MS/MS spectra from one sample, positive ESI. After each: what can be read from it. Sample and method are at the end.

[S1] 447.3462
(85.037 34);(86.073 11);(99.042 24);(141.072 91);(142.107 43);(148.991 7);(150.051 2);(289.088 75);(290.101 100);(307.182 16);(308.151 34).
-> Tentative composition C28H47O4+. This scan alone may not settle the call. Much of the strong signal is not assigned to this ion. tR 30.0 min.

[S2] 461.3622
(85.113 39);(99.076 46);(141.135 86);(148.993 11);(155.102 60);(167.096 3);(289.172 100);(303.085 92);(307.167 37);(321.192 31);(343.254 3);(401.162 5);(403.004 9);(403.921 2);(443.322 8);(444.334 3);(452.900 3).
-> Tentative composition C29H49O4+. This ion alone may not settle the call. Much of the strong signal is not assigned to this ion. tR 30.6 min.

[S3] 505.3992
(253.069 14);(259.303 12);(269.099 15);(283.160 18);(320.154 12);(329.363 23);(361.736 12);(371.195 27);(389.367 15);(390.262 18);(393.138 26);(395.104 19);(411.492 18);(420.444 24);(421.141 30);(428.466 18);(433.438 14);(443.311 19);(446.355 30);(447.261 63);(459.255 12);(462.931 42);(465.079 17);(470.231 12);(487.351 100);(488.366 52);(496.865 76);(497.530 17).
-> Tentative composition C30H53N2O4+. This scan alone may not settle the call. tR 30.5 min.

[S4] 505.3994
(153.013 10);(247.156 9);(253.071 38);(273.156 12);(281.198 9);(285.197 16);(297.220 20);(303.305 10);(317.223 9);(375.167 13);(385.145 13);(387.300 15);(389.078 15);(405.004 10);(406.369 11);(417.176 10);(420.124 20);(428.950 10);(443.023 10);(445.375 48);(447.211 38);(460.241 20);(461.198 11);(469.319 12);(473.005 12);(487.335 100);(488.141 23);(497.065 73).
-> Tentative composition C30H53N2O4+. This scan alone may not settle the call. Much of the strong signal is not assigned to this ion. tR 29.4 min.

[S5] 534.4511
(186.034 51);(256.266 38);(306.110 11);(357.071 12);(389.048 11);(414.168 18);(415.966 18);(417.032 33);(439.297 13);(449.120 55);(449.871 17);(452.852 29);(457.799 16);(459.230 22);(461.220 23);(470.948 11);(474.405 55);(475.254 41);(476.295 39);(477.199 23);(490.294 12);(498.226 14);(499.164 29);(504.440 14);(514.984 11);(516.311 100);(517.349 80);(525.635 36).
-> Tentative composition C33H60NO4+. This scan alone may not settle the call. tR 30.0 min.

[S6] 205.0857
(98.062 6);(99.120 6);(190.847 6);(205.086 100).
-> Tentative composition C12H13O3+. This scan alone may not settle the call. tR 29.2 min.

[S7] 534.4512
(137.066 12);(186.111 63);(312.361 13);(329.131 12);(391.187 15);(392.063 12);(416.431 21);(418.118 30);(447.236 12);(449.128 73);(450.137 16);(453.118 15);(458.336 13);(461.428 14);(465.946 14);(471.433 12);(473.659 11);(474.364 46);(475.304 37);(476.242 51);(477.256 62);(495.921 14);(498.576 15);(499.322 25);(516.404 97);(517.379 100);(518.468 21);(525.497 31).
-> Tentative composition C33H60NO4+. This scan alone may not settle the call. Much of the strong signal is not assigned to this ion. tR 30.4 min.

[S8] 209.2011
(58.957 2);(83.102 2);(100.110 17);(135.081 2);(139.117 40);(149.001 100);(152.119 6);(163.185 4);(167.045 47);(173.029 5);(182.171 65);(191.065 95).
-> Likely siloxane background ion. This scan alone may not settle the call. tR 30.3 min.

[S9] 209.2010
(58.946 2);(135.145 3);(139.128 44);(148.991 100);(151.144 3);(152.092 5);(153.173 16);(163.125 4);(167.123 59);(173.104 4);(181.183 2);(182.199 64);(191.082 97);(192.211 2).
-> Composition C13H25N2+; not identified further. This scan alone may not settle the call. Much of the strong signal is not assigned to this ion. tR 30.0 min.

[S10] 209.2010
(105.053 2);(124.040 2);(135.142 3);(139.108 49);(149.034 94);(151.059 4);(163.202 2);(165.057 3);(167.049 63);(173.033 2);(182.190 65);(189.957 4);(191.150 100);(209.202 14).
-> Composition C13H25N2+; not identified further. This scan alone may not settle the call. Much of the strong signal is not assigned to this ion. tR 29.1 min.

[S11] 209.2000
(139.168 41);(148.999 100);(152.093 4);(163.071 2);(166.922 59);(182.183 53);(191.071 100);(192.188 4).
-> Likely siloxane background ion. This scan alone may not settle the call. tR 30.9 min.

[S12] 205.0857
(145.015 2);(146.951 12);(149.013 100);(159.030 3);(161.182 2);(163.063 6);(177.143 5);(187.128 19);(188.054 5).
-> Composition C12H13O3+; not identified further. This scan alone may not settle the call. Much of the strong signal is not assigned to this ion. tR 29.8 min.

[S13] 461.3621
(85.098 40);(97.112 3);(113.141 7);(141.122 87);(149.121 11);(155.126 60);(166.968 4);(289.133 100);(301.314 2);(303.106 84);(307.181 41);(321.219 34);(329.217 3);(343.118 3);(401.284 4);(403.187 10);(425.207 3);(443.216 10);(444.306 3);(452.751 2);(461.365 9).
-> Tentative composition C29H49O4+. This ion alone may not settle the call. Much of the strong signal is not assigned to this ion. tR 29.2 min.

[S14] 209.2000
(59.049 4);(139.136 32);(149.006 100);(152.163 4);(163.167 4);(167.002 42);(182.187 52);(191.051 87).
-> Tentative composition C13H25N2+. This scan alone may not settle the call. Much of the strong signal is not assigned to this ion. tR 29.6 min.

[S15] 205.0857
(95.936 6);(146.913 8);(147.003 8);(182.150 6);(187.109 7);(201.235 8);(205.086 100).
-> Composition C12H13O3+; not identified further. This scan alone may not settle the call. tR 30.8 min.

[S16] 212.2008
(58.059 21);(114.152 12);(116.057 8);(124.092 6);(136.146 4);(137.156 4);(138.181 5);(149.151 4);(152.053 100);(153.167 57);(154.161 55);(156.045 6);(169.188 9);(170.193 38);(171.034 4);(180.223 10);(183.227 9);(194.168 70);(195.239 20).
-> Tentative composition C13H26NO+. This scan alone may not settle the call. Much of the strong signal is not assigned to this ion. tR 30.9 min.

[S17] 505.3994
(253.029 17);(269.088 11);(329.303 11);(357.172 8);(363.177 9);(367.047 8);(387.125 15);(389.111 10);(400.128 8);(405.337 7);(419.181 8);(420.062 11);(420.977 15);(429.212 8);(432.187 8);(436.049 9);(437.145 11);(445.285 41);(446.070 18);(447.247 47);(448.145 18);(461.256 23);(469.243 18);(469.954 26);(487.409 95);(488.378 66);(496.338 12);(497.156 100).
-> Tentative composition C30H53N2O4+. Much of the strong signal is not assigned to this ion. tR 31.2 min.

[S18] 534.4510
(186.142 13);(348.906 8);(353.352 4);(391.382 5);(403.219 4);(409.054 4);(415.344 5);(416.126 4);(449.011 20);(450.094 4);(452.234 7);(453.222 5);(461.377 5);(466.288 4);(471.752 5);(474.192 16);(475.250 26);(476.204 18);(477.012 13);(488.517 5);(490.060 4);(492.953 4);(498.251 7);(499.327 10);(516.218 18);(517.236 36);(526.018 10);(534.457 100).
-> Tentative composition C33H60NO4+. This scan alone may not settle the call. Much of the strong signal is not assigned to this ion. tR 30.7 min.

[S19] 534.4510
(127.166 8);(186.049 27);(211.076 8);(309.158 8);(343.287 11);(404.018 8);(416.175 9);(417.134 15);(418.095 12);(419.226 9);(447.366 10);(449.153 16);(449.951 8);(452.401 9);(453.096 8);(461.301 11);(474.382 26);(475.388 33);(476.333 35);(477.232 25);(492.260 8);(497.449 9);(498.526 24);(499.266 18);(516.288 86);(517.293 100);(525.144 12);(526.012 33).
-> Tentative composition C33H60NO4+. This scan alone may not settle the call. tR 29.7 min.

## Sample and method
Acquired on: LTQ Velos ETD
Sample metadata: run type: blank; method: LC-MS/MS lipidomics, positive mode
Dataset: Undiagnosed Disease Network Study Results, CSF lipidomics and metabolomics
